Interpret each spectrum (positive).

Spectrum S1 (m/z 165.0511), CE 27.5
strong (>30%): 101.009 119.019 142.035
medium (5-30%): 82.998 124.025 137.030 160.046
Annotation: Probably not a sample metabolite as such: magnesium adduct ion, MgC6H9N2O2+. Confidence 0.94.

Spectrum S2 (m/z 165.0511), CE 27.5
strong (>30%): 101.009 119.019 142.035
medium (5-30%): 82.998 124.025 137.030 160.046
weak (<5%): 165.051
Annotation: Probably not a sample metabolite as such: magnesium adduct ion, MgC6H9N2O2+. Confidence 0.94.

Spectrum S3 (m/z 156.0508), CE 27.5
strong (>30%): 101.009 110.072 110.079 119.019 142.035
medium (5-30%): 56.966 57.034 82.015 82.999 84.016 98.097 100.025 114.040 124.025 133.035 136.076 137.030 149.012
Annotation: Probably not a sample metabolite as such: magnesium adduct ion, MgC5H10NO3+. Confidence 0.67.

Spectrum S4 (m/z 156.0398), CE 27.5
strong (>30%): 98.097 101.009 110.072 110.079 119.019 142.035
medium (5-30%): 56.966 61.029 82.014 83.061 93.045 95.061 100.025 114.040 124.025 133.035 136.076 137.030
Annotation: Fragments with one fitting formula: 93.045 C5H5N2+.

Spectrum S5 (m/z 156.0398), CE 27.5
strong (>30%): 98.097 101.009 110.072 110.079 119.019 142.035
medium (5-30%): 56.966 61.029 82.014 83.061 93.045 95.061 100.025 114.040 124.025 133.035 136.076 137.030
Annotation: Fragments with one fitting formula: 93.045 C5H5N2+.

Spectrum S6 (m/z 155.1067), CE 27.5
strong (>30%): 67.055 [C5H7+ (loss of C4H8O2)] 72.938 81.071 [C6H9+ (loss of C3H6O2)] 113.964
medium (5-30%): 55.055 [C4H7+ (loss of C5H8O2)] 79.055 [C6H7+ (loss of C3H8O2)] 83.050 [C5H7O+ (loss of C4H8O)] 90.948 91.055 [C7H7+ (loss of C2H8O2)] 95.050 [C6H7O+ (loss of C3H8O)] 95.086 [C7H11+ (loss of C2H4O2)] 98.097 109.065 [C7H9O+ (loss of C2H6O)] 109.102 [C8H13+ (loss of CH2O2)] 131.974 137.060
weak (<5%): 69.034 [C4H5O+ (loss of C5H10O)] 83.086 [C6H11+ (loss of C3H4O2)]
Annotation: Likely formula C9H14O2 ([M+H]+, ion C9H15O2+). Confidence 0.80.

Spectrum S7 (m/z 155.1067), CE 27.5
strong (>30%): 67.055 [C5H7+ (loss of C4H8O2)] 72.938
medium (5-30%): 55.055 [C4H7+ (loss of C5H8O2)] 81.071 [C6H9+ (loss of C3H6O2)] 83.050 [C5H7O+ (loss of C4H8O)] 83.086 [C6H11+ (loss of C3H4O2)] 90.948 91.055 [C7H7+ (loss of C2H8O2)] 98.097 109.065 [C7H9O+ (loss of C2H6O)] 109.102 [C8H13+ (loss of CH2O2)] 113.964 131.974 137.060
weak (<5%): 55.019 [C3H3O+ (loss of C6H12O)] 59.050 [C3H7O+ (loss of C6H8O)] 79.055 [C6H7+ (loss of C3H8O2)] 111.081 [C7H11O+ (loss of C2H4O)]
Annotation: Likely formula C9H14O2 ([M+H]+, ion C9H15O2+). Confidence 0.90.

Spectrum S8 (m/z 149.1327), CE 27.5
strong (>30%): 65.039 [C5H5+ (loss of C6H12)] 79.055 [C6H7+ (loss of C5H10)] 81.071 [C6H9+ (loss of C5H8)] 93.071 [C7H9+ (loss of C4H8)] 107.086 [C8H11+ (loss of C3H6)] 121.029 149.133 [C11H17+ (precursor)]
medium (5-30%): 67.055 [C5H7+ (loss of C6H10)] 69.071 [C5H9+ (loss of C6H8)] 91.055 [C7H7+ (loss of C4H10)] 93.034 95.086 [C7H11+ (loss of C4H6)] 105.071 [C8H9+ (loss of C3H8)] 107.050 111.045 121.040 121.065 121.102 [C9H13+ (loss of C2H4)]
Annotation: Composition C11H17+; not identified further. Confidence 1.00.

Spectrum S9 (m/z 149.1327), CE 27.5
strong (>30%): 65.039 [C5H5+ (loss of C6H12)] 79.055 [C6H7+ (loss of C5H10)] 81.071 [C6H9+ (loss of C5H8)] 93.070 [C7H9+ (loss of C4H8)] 107.086 [C8H11+ (loss of C3H6)] 121.029 121.040 149.133 [C11H17+ (precursor)]
medium (5-30%): 67.055 [C5H7+ (loss of C6H10)] 69.071 [C5H9+ (loss of C6H8)] 91.055 [C7H7+ (loss of C4H10)] 93.034 95.086 [C7H11+ (loss of C4H6)] 103.055 105.070 [C8H9+ (loss of C3H8)] 107.050 111.045 121.102 [C9H13+ (loss of C2H4)]
Annotation: Composition C11H17+; not identified further. Confidence 1.00.

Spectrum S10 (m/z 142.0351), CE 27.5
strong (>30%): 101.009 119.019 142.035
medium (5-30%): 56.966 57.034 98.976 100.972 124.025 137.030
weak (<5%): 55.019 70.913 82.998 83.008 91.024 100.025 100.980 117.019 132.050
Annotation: Probably not a sample metabolite as such: magnesium adduct ion, MgC4H8NO3+. Confidence 0.95.

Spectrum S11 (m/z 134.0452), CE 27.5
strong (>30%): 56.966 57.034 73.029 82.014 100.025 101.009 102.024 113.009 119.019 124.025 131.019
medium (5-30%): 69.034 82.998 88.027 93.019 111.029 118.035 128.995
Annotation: Fragments with one fitting formula: 73.029 C3H5O2+, 69.034 C4H5O+.

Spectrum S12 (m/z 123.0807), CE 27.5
strong (>30%): 67.055 [C5H7+ (loss of C3H4O)] 81.071 [C6H9+ (loss of C2H2O)] 95.050 [C6H7O+ (loss of C2H4)] 95.086 [C7H11+ (loss of CO)] 123.081 [C8H11O+ (precursor)]
medium (5-30%): 55.055 [C4H7+ (loss of C4H4O)] 79.055 [C6H7+ (loss of C2H4O)] 81.034 [C5H5O+ (loss of C3H6)] 93.071 [C7H9+ (loss of CH2O)]
weak (<5%): 53.040 [C4H5+ (loss of C4H6O)] 65.039 80.050 82.014 91.055 [C7H7+ (loss of CH4O)] 96.045 100.025 105.070 [C8H9+ (loss of H2O)] 108.058
Annotation: Likely formula C8H10O ([M+H]+, ion C8H11O+). Confidence 0.82.
Candidates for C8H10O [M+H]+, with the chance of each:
  4-Ethylphenol, CCc1ccc(O)cc1: 6%
  2-Phenylethanol, OCCc1ccccc1: 3%
  2-Ethylphenol, CCc1ccccc1O: 3%
  none of these: 88%

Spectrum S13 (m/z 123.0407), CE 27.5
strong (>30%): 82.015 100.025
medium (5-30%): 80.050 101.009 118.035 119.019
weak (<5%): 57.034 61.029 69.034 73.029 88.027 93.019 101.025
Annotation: Probably not a sample metabolite as such: magnesium adduct ion, MgC4H7N2O+. Confidence 0.82.

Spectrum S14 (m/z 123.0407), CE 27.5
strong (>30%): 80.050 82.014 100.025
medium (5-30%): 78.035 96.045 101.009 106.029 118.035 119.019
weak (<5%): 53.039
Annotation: Probably not a sample metabolite as such: magnesium adduct ion, MgC4H7N2O+. Confidence 0.82.

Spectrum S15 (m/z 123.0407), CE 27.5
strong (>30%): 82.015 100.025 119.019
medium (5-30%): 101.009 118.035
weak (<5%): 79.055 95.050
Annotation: Probably not a sample metabolite as such: magnesium adduct ion, MgC4H7N2O+. Confidence 0.82.

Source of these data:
Source given for the study: Solanum nigrum
Instrument: Q Exactive
Project: Reference metabolome of Solanum nigrum, several tissues, redundant spectra removed
